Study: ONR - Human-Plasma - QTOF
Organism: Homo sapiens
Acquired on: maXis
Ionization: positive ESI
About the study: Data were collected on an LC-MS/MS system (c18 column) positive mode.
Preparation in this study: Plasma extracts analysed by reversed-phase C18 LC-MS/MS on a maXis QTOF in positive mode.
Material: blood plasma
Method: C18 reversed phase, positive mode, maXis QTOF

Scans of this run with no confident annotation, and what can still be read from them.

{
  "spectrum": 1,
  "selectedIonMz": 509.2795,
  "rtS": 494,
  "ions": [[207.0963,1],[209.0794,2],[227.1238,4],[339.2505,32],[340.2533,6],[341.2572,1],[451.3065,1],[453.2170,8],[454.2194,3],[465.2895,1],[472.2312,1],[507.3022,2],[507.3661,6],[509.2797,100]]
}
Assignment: Tentative composition C29H43NaO4P+. Another ion of the same compound would help confirm this.

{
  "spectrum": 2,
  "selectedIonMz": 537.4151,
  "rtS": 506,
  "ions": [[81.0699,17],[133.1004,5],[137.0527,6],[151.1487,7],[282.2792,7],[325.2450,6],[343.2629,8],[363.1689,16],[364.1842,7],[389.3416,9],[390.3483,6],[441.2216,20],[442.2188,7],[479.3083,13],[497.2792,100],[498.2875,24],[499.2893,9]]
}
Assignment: Low-mass fragments fit 133.1004 C10H13+, 81.0699 C6H9+.

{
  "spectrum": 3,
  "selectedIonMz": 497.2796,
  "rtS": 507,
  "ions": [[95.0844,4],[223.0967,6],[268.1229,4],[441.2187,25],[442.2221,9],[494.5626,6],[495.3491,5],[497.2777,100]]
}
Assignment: Tentative composition C24H41N4O5S+. This scan alone may not settle the call.

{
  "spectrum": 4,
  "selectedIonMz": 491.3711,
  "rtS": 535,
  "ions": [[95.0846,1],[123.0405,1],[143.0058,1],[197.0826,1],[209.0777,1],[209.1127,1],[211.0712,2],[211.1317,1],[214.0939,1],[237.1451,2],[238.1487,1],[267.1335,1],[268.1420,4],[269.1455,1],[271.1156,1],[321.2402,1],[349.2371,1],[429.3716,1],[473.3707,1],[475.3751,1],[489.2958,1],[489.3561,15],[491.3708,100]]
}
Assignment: Tentative composition C30H51O5+. This scan alone may not settle the call.

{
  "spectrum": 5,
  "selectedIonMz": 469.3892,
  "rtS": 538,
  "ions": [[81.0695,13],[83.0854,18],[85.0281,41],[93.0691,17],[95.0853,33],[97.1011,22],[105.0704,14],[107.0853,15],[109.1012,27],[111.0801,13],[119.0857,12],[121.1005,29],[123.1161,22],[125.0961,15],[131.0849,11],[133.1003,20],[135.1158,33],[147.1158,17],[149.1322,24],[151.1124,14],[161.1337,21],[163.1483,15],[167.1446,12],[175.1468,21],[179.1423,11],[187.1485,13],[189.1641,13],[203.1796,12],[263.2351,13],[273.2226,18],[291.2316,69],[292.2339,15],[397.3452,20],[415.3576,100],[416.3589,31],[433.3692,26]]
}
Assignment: Tentative composition C28H53O5+. This scan alone may not settle the call.
Assigned peaks: 81.0695 C6H9+; 83.0854 C6H11+; 85.0281 C4H5O2+; 93.0691 C7H9+; 95.0853 C7H11+; 97.1011 C7H13+; 105.0704 C8H9+; 107.0853 C8H11+; 109.1012 C8H13+; 111.0801 C7H11O+; 119.0857 C9H11+; 121.1005 C9H13+; 123.1161 C9H15+; 125.0961 C8H13O+; 131.0849 C10H11+; 133.1003 C10H13+; 135.1158 C10H15+; 147.1158 C11H15+; 149.1322 C11H17+; 163.1483 C12H19+; 175.1468 C13H19+; 179.1423 C12H19O+; 187.1485 C14H19+; 189.1641 C14H21+; 203.1796 C15H23+; 263.2351 C18H31O+; 397.3452 C28H45O+; 415.3576 C28H47O2+

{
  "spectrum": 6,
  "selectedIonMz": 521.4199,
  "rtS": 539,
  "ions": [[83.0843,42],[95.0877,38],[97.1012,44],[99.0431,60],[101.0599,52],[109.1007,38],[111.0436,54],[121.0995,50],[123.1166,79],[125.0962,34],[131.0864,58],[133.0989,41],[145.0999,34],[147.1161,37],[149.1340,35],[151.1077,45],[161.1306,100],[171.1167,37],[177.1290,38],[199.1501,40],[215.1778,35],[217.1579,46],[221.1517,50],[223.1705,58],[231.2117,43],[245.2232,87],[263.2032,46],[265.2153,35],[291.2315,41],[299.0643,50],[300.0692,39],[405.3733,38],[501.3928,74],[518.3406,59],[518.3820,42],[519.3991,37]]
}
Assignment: Tentative composition C32H57O5+.

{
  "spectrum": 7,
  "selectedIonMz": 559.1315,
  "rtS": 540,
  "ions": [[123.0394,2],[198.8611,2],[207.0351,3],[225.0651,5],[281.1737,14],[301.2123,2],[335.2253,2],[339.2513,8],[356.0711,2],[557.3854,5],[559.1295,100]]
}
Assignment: Reads as siloxane background ion. This scan alone may not settle the call.

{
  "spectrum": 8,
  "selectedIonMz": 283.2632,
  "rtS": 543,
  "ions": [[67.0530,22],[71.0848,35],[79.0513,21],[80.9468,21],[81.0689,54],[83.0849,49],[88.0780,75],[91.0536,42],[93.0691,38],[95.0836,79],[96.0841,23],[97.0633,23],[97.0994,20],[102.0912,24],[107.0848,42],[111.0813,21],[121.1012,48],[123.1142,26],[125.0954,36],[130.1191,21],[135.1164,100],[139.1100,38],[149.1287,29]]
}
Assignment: Ion formula C18H35O2+; adduct and structure open.

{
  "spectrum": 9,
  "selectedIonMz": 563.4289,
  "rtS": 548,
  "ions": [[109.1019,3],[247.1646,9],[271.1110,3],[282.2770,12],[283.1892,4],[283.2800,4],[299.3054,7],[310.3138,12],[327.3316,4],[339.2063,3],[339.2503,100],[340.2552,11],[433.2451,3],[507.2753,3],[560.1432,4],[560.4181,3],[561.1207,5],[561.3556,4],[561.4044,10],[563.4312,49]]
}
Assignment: Tentative composition C32H60NaO6+. This scan alone may not settle the call.
Assigned peaks: 283.1892 C16H27O4+; 563.4312 C32H60NaO6+ precursor

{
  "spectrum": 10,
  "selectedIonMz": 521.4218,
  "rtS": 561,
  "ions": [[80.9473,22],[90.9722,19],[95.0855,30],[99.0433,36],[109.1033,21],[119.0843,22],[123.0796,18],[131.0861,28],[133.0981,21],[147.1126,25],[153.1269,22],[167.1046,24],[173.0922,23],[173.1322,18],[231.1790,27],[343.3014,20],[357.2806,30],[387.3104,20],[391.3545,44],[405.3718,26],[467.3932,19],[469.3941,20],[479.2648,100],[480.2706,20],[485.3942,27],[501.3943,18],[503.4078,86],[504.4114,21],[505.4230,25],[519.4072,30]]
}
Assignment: Tentative composition C32H57O5+. This scan alone may not settle the call.

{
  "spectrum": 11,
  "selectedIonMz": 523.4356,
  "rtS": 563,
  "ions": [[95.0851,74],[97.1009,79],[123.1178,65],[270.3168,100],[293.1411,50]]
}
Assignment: Tentative composition C32H59O5+. This scan alone may not settle the call.

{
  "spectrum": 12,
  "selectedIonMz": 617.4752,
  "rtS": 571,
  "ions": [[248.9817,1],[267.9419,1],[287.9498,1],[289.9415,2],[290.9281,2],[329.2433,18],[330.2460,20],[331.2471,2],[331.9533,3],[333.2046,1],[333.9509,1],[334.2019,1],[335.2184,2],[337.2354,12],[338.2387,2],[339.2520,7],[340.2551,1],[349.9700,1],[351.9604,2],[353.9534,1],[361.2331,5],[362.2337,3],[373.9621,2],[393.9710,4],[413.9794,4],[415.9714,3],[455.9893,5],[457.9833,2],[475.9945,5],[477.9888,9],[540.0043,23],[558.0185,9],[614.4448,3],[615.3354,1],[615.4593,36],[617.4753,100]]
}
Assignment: Tentative composition C36H66NaO6+. This scan alone may not settle the call.

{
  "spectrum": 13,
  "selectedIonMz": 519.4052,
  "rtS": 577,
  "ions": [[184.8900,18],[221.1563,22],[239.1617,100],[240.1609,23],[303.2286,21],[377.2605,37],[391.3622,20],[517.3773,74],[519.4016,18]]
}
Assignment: Tentative composition C32H55O5+. This scan alone may not settle the call. Much of the strong signal is not assigned to this ion.

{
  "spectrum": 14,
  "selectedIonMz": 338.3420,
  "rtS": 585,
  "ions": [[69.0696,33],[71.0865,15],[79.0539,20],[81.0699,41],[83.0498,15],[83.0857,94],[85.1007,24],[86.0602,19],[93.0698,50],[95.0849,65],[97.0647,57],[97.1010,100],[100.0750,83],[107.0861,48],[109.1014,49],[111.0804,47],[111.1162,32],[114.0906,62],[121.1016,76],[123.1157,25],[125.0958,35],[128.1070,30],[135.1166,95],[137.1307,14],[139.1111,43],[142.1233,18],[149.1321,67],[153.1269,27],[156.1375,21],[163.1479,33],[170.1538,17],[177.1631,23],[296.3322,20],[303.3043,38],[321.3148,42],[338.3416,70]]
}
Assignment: C22H44NO+; most likely C22H43NO as [M+H]+. No structure assigned.
Assigned peaks: 69.0696 C5H9+; 79.0539 C6H7+; 81.0699 C6H9+; 83.0498 C5H7O+; 83.0857 C6H11+; 85.1007 C6H13+; 86.0602 C4H8NO+; 93.0698 C7H9+; 95.0849 C7H11+; 97.0647 C6H9O+; 97.1010 C7H13+; 100.0750 C5H10NO+; 107.0861 C8H11+; 109.1014 C8H13+; 111.0804 C7H11O+; 111.1162 C8H15+; 114.0906 C6H12NO+; 121.1016 C9H13+; 123.1157 C9H15+; 125.0958 C8H13O+; 128.1070 C7H14NO+; 135.1166 C10H15+; 139.1111 C9H15O+; 149.1321 C11H17+; 153.1269 C10H17O+; 156.1375 C9H18NO+; 163.1479 C12H19+; 170.1538 C10H20NO+; 177.1631 C13H21+; 303.3043 C22H39+; 321.3148 C22H41O+; 338.3416 C22H44NO+ precursor

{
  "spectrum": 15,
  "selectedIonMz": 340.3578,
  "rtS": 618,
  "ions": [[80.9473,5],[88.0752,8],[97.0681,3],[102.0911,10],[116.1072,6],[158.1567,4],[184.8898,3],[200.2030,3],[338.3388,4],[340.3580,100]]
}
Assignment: C22H46NO+; most likely C22H45NO as [M+H]+. No structure assigned.
Assigned peaks: 88.0752 C4H10NO+; 102.0911 C5H12NO+; 116.1072 C6H14NO+; 340.3580 C22H46NO+ precursor
Candidates for C22H45NO [M+H]+, with the chance of each: Docosanamide, CCCCCCCCCCCCCCCCCCCCCC(N)=O 0.22; N-decyldodecanamide, CCCCCCCCCCCC(=O)NCCCCCCCCCC 0.13; N-ethylicosanamide, CCCCCCCCCCCCCCCCCCCC(=O)NCC 0.05; not listed 0.60

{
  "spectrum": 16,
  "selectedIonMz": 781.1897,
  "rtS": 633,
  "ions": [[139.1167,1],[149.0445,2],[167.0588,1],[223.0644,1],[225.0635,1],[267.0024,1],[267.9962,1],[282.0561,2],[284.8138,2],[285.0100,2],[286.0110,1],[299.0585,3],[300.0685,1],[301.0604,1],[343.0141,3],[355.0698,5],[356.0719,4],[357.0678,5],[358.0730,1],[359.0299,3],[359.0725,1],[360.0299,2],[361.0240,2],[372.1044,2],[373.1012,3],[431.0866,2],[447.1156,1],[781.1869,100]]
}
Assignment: Reads as siloxane background ion. This scan alone may not settle the call.
